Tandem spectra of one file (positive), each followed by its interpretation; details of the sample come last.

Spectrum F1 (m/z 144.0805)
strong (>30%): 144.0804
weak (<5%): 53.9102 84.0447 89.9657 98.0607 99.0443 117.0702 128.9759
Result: The ion is C10H10N+. tR 313 s. Energy setting: 30.

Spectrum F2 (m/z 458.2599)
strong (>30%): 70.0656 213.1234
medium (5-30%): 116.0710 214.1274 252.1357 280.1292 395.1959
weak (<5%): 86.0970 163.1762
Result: Fragments: 213.1234 C10H17N2O3+, 70.0656 C4H8N+. Best ion formula, uncertain: C20H36N5O7+. Estimated probability 0.53. tR 330 s. Energy setting: 30.

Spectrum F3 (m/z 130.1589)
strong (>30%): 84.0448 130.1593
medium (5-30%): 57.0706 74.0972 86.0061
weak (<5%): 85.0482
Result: Peaks explained: 74.0972 C4H12N+, 57.0706 C4H9+. The ion is C8H20N+. tR 351 s. Energy setting: 30.

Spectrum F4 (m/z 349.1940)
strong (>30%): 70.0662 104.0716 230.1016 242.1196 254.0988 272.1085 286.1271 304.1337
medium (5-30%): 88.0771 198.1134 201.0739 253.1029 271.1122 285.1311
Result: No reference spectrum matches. No confident formula. tR 383 s. Energy setting: 30.

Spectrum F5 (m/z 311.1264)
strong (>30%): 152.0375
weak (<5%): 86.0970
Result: C11H23N2O6S+; most likely C11H22N2O6S as [M+H]+. No structure assigned. tR 410 s. Energy setting: 30.

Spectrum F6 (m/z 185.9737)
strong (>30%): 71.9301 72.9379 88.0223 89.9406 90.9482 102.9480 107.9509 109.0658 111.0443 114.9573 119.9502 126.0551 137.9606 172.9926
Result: Likely inorganic or metal-containing ion. Estimated probability 0.80. tR 414 s. Energy setting: 30.

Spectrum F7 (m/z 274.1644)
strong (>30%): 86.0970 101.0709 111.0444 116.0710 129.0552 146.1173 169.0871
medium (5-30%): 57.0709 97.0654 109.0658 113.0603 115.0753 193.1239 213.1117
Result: Main product ions: 169.0871 C9H13O3+, 146.1173 C7H16NO2+, 129.0552 C6H9O3+. Best ion formula, uncertain: C13H24NO5+. Estimated probability 0.86. tR 429 s. Energy setting: 30.

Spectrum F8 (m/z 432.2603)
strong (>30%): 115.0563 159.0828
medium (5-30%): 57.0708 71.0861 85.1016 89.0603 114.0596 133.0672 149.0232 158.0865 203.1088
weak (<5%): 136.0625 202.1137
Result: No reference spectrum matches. No confident formula. Low-mass fragments fit 89.0603 C4H9O2+, 85.1016 C6H13+, 71.0861 C5H11+. tR 446 s. Energy setting: 30.

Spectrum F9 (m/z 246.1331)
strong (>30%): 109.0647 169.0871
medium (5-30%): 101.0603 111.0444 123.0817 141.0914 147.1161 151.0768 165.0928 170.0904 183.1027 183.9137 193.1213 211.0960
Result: Main product ions: 183.1027 C10H15O3+, 169.0871 C9H13O3+, 123.0817 C8H11O+, 109.0647 C7H9O+. C11H20NO5+; most likely C11H16O5 as [M+NH4]+. No structure assigned. Estimated probability 0.89. tR 461 s. Energy setting: 30.

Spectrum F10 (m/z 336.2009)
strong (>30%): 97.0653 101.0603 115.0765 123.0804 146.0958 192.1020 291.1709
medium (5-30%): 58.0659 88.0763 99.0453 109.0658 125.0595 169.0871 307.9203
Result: The ion is C15H30NO7+. A better scan would help confirm this. Estimated probability 0.95. tR 495 s. Energy setting: 30.

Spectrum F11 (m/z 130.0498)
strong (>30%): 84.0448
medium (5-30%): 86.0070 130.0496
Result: The ion is C5H8NO3+. Likely class: Carboxylic acids and derivatives. Estimated probability 0.99. tR 497 s. Energy setting: 30.
Chance of each structure: glutamic acid, NC(CCC(=O)O)C(=O)O as [M+H-H2O]+ 0.30; Pyroglutamic acid, O=C1CCC(C(=O)O)N1 as [M+H]+ 0.13; 4-hydroxy-2,3-dihydro-1H-pyrrole-2-carboxylic acid, O=C(O)C1CC(O)=CN1 as [M+H]+ 0.10; 3,4-dihydro-2H-1,4-oxazine-3-carboxylic acid, O=C(O)C1COC=CN1 as [M+H]+ 0.07; none of these 0.40

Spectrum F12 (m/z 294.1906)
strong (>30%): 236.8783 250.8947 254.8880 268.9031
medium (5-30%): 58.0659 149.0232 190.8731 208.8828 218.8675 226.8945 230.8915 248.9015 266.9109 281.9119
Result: Likely inorganic or metal-containing ion. Estimated probability 0.80. tR 497 s. Energy setting: 30.

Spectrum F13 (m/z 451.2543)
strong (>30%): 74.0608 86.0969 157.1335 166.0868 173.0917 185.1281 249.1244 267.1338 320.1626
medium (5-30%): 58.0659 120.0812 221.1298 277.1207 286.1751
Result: Fragments: 166.0868 C9H12NO2+, 157.1335 C8H17N2O+, 86.0969 C5H12N+, 74.0608 C3H8NO+. C22H35N4O6+; most likely C22H34N4O6 as [M+H]+. No structure assigned. Estimated probability 1.00. tR 498 s. Energy setting: 30.

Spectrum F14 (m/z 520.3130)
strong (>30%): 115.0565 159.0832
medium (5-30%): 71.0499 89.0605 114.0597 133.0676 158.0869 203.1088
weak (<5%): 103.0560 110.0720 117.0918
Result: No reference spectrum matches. No confident formula. Low-mass fragments fit 89.0605 C4H9O2+, 71.0499 C4H7O+. tR 498 s. Energy setting: 30.

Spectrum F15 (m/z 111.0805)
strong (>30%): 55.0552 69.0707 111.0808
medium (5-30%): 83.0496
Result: Fragment formulas: 69.0707 C5H9+, 55.0552 C4H7+. C7H11O+; most likely C7H10O as [M+H]+. No structure assigned. Estimated probability 0.90. tR 543 s. Energy setting: 30.

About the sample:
Source: Homo sapiens
Acquired on: Agilent 6545 QTOF
Preparation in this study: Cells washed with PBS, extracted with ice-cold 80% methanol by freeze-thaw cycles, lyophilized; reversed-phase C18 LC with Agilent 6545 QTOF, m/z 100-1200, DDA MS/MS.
Run details: genotype: control (empty vector); extract: 80% methanol; material: breast cancer cells; strain: MDA-MB-231; chromatography: Reversed phase; Agilent InfityLab Poroshell 120 SB-C18 (100 x 2.1mm, 2.7um)
Project: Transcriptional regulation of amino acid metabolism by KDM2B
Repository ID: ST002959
